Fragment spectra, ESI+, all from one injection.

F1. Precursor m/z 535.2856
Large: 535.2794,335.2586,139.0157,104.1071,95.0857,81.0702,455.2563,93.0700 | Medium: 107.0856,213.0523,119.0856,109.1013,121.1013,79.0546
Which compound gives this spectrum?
By mass alone: 119.0856 C9H11+, 109.1013 C8H13+, 107.0856 C8H11+, 104.1071 C5H14NO+, 95.0857 C7H11+, 93.0700 C7H9+, 81.0702 C6H9+, 79.0546 C6H7+. Commonly read as 104.1071 (choline), though other structures fit. Formula: undetermined. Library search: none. RT = 9.6 min

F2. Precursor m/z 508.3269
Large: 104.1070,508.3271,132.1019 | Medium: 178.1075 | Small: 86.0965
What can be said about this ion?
Likely CCC=CCC=CCC=CCC=CCC=CCC(=O)OCC(O)COC(OCC[N+](C)(C)C)C(=O)[O-] or a close isomer (C28H45NO7, [M+H]+). (p = 0.71). RT = 9.1 min.
Peak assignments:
  86.0965: C5H12N+
  104.1070: C5H14NO+
  132.1019: C6H14NO2+
  178.1075: C7H16NO4+
  508.3271: C28H46NO7+ precursor
Structure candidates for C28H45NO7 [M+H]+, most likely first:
  CCC=CCC=CCC=CCC=CCC=CCC(=O)OCC(O)COC(OCC[N+](C)(C)C)C(=O)[O-], p=71%
  other, p=29%

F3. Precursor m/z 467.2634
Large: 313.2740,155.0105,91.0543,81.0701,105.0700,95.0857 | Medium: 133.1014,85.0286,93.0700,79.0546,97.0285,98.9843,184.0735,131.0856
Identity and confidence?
Best ion formula, uncertain: C25H39O8+. (p = 0.56). RT = 9.1 min.
Peak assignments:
  79.0546: C6H7+
  81.0701: C6H9+
  85.0286: C4H5O2+
  91.0543: C7H7+
  93.0700: C7H9+
  95.0857: C7H11+
  97.0285: C5H5O2+
  105.0700: C8H9+
  131.0856: C10H11+
  184.0735: C9H12O4+•

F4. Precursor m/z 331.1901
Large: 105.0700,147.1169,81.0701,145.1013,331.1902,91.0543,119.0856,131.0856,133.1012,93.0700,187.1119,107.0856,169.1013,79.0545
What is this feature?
By mass alone: 169.1013 C13H13+, 147.1169 C11H15+, 131.0856 C10H11+, 119.0856 C9H11+, 107.0856 C8H11+, 105.0700 C8H9+, 93.0700 C7H9+, 91.0543 C7H7+, 81.0701 C6H9+, 79.0545 C6H7+. Commonly read as 91.0543 (benzyl or tropylium), though other structures fit. Formula: undetermined. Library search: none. RT = 9.3 min

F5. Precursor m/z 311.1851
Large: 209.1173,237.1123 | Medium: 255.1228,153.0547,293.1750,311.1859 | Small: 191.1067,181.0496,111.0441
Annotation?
Likely formula C17H26O5 ([M+H]+, ion C17H27O5+). (p = 0.83). RT = 9.2 min.
Peak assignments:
  153.0547: C8H9O3+
  181.0496: C9H9O4+
  191.1067: C12H15O2+
  209.1173: C12H17O3+
  237.1123: C13H17O4+
  255.1228: C13H19O5+
  293.1750: C17H25O4+
  311.1859: C17H27O5+ precursor

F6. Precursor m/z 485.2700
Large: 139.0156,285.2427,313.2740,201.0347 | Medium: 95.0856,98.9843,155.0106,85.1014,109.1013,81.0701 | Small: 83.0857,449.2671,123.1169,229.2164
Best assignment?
By mass alone: 109.1013 C8H13+, 95.0856 C7H11+, 85.1014 C6H13+, 81.0701 C6H9+. Formula: undetermined. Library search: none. RT = 9.4 min

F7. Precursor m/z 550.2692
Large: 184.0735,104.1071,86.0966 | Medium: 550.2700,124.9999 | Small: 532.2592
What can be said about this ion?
By mass alone: 104.1071 C5H14NO+, 86.0966 C5H12N+. Commonly read as 104.1071 (choline), though other structures fit. Formula: undetermined. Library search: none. RT = 9.3 min

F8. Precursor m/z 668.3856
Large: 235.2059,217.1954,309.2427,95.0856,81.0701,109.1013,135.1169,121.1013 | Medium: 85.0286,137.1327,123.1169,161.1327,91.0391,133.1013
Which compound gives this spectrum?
Best ion formula, uncertain: C31H58NO14+. RT = 9.1 min.
Peak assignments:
  81.0701: C6H9+
  85.0286: C4H5O2+
  91.0391: C3H7O3+
  95.0856: C7H11+
  109.1013: C8H13+
  123.1169: C9H15+
  135.1169: C10H15+
  137.1327: C10H17+
  161.1327: C12H17+
  217.1954: C16H25+
  235.2059: C16H27O+
  309.2427: C19H33O3+

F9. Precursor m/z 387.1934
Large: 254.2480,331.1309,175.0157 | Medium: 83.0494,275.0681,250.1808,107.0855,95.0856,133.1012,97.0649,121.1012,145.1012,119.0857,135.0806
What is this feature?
Neutral losses: C4H8 to 331.1309. By mass alone: 119.0857 C9H11+, 107.0855 C8H11+, 97.0649 C6H9O+, 95.0856 C7H11+, 83.0494 C5H7O+. Formula: undetermined. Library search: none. RT = 9.5 min

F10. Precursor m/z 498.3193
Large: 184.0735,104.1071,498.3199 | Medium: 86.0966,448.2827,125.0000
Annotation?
Tentatively the lipid LPC 15:0;O (C23H48NO8P, [M+H]+). (p = 0.88). RT = 9.3 min.
Peak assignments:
  86.0966: C5H12N+
  104.1071: C5H14NO+
  125.0000: C2H6O4P+
  184.0735: C5H15NO4P+
  448.2827: C22H43NO6P+
  498.3199: C23H49NO8P+ precursor

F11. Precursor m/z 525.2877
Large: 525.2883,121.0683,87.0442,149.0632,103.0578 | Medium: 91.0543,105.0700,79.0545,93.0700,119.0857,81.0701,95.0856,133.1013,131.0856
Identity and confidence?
Candidate ion formulas, none certain: C28H45O7S+ 0.65. The first would be C28H44O7S as [M+H]+. Assuming C28H45O7S+: assigned ions: 149.0632 C6H13O2S+, 131.0856 C10H11+, 121.0683 C5H13OS+, 119.0857 C9H11+, 105.0700 C8H9+, 103.0578 C5H11S+, 95.0856 C7H11+, 93.0700 C7H9+, 91.0543 C7H7+, 87.0442 C4H7O2+, 81.0701 C6H9+, 79.0545 C6H7+. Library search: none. RT = 9.3 min

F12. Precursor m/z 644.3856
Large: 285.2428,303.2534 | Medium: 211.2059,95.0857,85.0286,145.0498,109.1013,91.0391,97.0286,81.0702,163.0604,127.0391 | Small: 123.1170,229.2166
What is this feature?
Best ion formula, uncertain: C29H58NO14+. RT = 9.4 min.
Peak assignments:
  81.0702: C6H9+
  85.0286: C4H5O2+
  91.0391: C3H7O3+
  95.0857: C7H11+
  97.0286: C5H5O2+
  109.1013: C8H13+
  123.1170: C9H15+
  127.0391: C6H7O3+
  145.0498: C6H9O4+
  163.0604: C6H11O5+
  211.2059: C14H27O+
  229.2166: C14H29O2+
  285.2428: C17H33O3+
  303.2534: C17H35O4+

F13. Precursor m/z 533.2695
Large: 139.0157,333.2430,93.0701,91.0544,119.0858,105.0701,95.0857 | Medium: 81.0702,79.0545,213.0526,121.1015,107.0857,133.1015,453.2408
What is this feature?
By mass alone: 119.0858 C9H11+, 107.0857 C8H11+, 105.0701 C8H9+, 95.0857 C7H11+, 93.0701 C7H9+, 91.0544 C7H7+, 81.0702 C6H9+, 79.0545 C6H7+. Commonly read as 91.0544 (benzyl or tropylium), though other structures fit. Formula: undetermined. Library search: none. RT = 9.4 min

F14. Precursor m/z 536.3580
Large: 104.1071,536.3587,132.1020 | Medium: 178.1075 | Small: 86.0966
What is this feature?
Likely LDGCC 20:5, CCC=CCC=CCC=CCC=CCC=CCCCC(=O)OCC(O)COC(OCC[N+](C)(C)C)C(=O)[O-] or a close isomer (C30H49NO7, [M+H]+). A better scan would help confirm this. (p = 0.73). RT = 9.5 min.
Peak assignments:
  86.0966: C5H12N+
  104.1071: C5H14NO+
  132.1020: C6H14NO2+
  178.1075: C7H16NO4+
  536.3587: C30H50NO7+ precursor

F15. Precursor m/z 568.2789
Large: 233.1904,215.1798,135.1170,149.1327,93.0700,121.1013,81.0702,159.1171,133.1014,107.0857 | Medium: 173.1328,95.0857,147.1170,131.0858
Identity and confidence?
Tentatively the lipid SQMG 16:3 (C25H42O11S, [M+NH4]+). (p = 0.73). RT = 9.4 min.
Peak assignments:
  81.0702: C6H9+
  93.0700: C7H9+
  95.0857: C7H11+
  107.0857: C8H11+
  131.0858: C10H11+
  135.1170: C10H15+
  147.1170: C11H15+
  149.1327: C11H17+
  159.1171: C12H15+
  173.1328: C13H17+
  215.1798: C16H23+
  233.1904: C16H25O+

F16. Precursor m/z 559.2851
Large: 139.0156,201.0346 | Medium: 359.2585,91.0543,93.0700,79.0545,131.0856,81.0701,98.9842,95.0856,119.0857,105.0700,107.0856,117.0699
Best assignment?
Best ion formula, uncertain: C28H48O7PS+. (p = 0.85). RT = 9.5 min.
Peak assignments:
  79.0545: C6H7+
  81.0701: C6H9+
  91.0543: C7H7+
  93.0700: C7H9+
  95.0856: C7H11+
  98.9842: H4O4P+
  105.0700: C8H9+
  107.0856: C8H11+
  117.0699: C9H9+
  119.0857: C9H11+
  131.0856: C10H11+
  139.0156: C3H8O4P+
  359.2585: C23H35O3+

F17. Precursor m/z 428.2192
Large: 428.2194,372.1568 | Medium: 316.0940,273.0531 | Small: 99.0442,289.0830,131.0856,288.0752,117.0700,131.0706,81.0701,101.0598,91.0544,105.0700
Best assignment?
Likely metal adduct ion. (p = 0.66). RT = 9.6 min

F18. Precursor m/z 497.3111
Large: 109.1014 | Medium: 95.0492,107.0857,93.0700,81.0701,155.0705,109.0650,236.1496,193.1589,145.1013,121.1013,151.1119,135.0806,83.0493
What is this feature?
Likely formula C27H44O8 ([M+H]+, ion C27H45O8+). (p = 0.84). RT = 9.5 min.
Peak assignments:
  81.0701: C6H9+
  83.0493: C5H7O+
  93.0700: C7H9+
  95.0492: C6H7O+
  107.0857: C8H11+
  109.0650: C7H9O+
  109.1014: C8H13+
  151.1119: C10H15O+
  155.0705: C8H11O3+
  193.1589: C13H21O+

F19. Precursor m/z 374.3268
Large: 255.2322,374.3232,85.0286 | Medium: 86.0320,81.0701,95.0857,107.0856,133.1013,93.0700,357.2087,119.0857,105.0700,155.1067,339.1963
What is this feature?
Best ion formula, uncertain: C21H44NO4+. (p = 0.56). RT = 9.6 min.
Peak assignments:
  81.0701: C6H9+
  85.0286: C4H5O2+
  93.0700: C7H9+
  95.0857: C7H11+
  105.0700: C8H9+
  107.0856: C8H11+
  119.0857: C9H11+
  155.1067: C9H15O2+
  255.2322: C16H31O2+
  374.3232: C21H44NO4+ precursor

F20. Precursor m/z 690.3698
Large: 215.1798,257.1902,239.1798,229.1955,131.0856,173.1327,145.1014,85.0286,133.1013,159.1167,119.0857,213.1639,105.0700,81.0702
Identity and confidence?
Best ion formula, uncertain: C33H56NO14+. RT = 9.1 min.
Peak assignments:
  81.0702: C6H9+
  85.0286: C4H5O2+
  105.0700: C8H9+
  119.0857: C9H11+
  131.0856: C10H11+
  159.1167: C12H15+
  173.1327: C13H17+
  213.1639: C16H21+
  215.1798: C16H23+
  229.1955: C17H25+
  239.1798: C18H23+
  257.1902: C18H25O+

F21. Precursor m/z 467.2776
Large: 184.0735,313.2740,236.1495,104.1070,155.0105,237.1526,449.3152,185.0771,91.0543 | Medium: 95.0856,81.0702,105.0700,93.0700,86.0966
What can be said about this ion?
By mass alone: 105.0700 C8H9+, 104.1070 C5H14NO+, 95.0856 C7H11+, 93.0700 C7H9+, 91.0543 C7H7+, 86.0966 C5H12N+, 81.0702 C6H9+. Commonly read as 104.1070 (choline), 91.0543 (benzyl or tropylium), though other structures fit. Formula: undetermined. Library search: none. RT = 9.1 min

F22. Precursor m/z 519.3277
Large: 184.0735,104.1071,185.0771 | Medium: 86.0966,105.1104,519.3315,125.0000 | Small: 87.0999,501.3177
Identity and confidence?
Likely the lipid LPC 18:3 (C26H48NO7P, [M+H]+). The selected precursor is its M+1 isotope peak. (p = 0.79). RT = 9.5 min

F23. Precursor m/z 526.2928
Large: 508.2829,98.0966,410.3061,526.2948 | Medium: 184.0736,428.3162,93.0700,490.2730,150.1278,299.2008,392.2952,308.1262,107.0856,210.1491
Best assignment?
Likely formula C27H44NO7P ([M+H]+, ion C27H45NO7P+). (p = 0.72). RT = 9.1 min.
Peak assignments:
  93.0700: C7H9+
  98.0966: C6H12N+
  107.0856: C8H11+
  150.1278: C10H16N+
  184.0736: C5H15NO4P+
  210.1491: C12H20NO2+
  299.2008: C20H27O2+
  308.1262: C12H23NO6P+
  428.3162: C27H42NO3+
  490.2730: C27H41NO5P+
  508.2829: C27H43NO6P+
  526.2948: C27H45NO7P+ precursor

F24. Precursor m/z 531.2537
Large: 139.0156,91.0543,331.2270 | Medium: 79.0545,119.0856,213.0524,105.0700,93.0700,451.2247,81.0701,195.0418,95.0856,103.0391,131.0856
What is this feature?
By mass alone: 131.0856 C10H11+, 119.0856 C9H11+, 105.0700 C8H9+, 103.0391 C4H7O3+, 95.0856 C7H11+, 93.0700 C7H9+, 91.0543 C7H7+, 81.0701 C6H9+, 79.0545 C6H7+. Commonly read as 91.0543 (benzyl or tropylium), though other structures fit. Formula: undetermined. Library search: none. RT = 9.2 min

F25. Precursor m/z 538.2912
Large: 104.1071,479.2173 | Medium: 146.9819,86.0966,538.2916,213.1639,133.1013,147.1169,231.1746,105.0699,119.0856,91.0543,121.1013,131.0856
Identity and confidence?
Tentatively the lipid LPC 18:4 (C26H46NO7P, [M+Na]+). (p = 0.56). RT = 9.3 min.
Peak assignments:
  86.0966: C5H12N+
  91.0543: C7H7+
  104.1071: C5H14NO+
  105.0699: C8H9+
  119.0856: C9H11+
  131.0856: C10H11+
  146.9819: C2H5NaO4P+
  147.1169: C11H15+
  213.1639: C16H21+
  231.1746: C16H23O+
  479.2173: C23H37NaO7P+
  538.2916: C26H46NNaO7P+ precursor

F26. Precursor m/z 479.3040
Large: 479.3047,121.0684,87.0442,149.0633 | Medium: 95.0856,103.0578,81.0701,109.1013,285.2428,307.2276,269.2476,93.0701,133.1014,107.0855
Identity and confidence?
By mass alone: 109.1013 C8H13+, 107.0855 C8H11+, 95.0856 C7H11+, 93.0701 C7H9+, 87.0442 C4H7O2+, 81.0701 C6H9+. Candidate ion formulas, none certain: C24H47O7S+ 0.34. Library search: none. RT = 9.5 min

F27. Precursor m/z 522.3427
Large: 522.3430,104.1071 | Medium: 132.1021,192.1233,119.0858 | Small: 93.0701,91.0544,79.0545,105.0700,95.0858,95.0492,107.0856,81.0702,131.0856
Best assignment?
Likely formula C29H47NO7 ([M+H]+, ion C29H48NO7+). (p = 0.81). RT = 9.4 min.
Peak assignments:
  79.0545: C6H7+
  81.0702: C6H9+
  91.0544: C7H7+
  93.0701: C7H9+
  95.0492: C6H7O+
  95.0858: C7H11+
  104.1071: C5H14NO+
  105.0700: C8H9+
  107.0856: C8H11+
  119.0858: C9H11+
  131.0856: C10H11+
  132.1021: C6H14NO2+
  192.1233: C8H18NO4+
  522.3430: C29H48NO7+ precursor

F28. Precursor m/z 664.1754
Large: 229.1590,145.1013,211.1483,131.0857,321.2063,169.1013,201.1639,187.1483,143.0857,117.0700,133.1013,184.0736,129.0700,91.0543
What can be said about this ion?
By mass alone: 169.1013 C13H13+, 143.0857 C11H11+, 131.0857 C10H11+, 129.0700 C10H9+, 117.0700 C9H9+, 91.0543 C7H7+. Commonly read as 91.0543 (benzyl or tropylium), though other structures fit. Candidate ion formulas, none certain: C25H35N3O16P+ 0.11; C23H38NO19S+ 0.09. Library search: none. RT = 9.6 min

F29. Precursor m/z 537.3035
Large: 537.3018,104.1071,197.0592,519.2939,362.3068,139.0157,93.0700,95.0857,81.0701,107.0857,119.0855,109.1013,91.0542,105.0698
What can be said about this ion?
Likely formula C27H46O9 ([M+Na]+, ion C27H46NaO9+). A better scan would help confirm this. (p = 0.91). RT = 9.5 min.
Peak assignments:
  81.0701: C6H9+
  91.0542: C7H7+
  93.0700: C7H9+
  95.0857: C7H11+
  105.0698: C8H9+
  107.0857: C8H11+
  109.1013: C8H13+
  119.0855: C9H11+
  197.0592: C13H9O2+
  519.2939: C27H44NaO8+
  537.3018: C27H46NaO9+ precursor

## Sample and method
Source given for the study: Ocean Environmental Samples
Acquired on: Q Exactive
Sample: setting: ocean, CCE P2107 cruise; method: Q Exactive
Data set: 220420 CCEP2107JA EnvMetabOrbi
Keywords: Ocean
